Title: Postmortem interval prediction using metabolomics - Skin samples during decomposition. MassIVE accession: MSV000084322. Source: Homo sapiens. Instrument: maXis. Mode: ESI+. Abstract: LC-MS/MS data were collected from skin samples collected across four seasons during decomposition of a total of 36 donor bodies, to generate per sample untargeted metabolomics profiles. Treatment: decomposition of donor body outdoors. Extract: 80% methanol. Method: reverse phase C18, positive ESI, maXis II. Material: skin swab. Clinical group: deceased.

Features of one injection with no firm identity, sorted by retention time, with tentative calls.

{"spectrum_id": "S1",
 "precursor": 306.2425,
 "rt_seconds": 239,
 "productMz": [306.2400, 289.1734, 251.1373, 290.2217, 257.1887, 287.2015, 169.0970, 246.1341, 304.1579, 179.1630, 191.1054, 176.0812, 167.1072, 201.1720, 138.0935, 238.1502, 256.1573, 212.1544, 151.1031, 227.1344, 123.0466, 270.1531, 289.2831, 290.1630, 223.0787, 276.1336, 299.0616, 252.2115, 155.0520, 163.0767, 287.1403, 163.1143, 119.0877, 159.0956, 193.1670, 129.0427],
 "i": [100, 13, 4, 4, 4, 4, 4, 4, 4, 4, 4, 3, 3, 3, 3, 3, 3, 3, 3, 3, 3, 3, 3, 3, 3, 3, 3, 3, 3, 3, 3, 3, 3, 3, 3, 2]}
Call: Tentative composition C19H32NO2+.

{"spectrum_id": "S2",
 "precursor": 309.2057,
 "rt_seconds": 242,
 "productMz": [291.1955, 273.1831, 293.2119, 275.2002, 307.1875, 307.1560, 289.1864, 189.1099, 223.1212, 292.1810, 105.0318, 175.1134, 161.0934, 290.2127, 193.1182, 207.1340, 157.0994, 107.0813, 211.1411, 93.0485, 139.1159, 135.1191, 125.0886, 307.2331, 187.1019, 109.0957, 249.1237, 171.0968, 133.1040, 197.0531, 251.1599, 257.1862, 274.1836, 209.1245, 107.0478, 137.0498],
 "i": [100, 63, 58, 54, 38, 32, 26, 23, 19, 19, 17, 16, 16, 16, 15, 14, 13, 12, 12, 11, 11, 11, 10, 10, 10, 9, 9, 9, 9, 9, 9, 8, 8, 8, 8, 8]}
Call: Mass differences fit NH3 to 292.1810, H2O to 291.1955, 2 H2O to 273.1831.

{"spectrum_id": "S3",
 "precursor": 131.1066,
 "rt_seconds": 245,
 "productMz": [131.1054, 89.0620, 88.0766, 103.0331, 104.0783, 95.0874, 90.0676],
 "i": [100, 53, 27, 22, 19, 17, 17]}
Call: Tentative composition C7H15O2+.
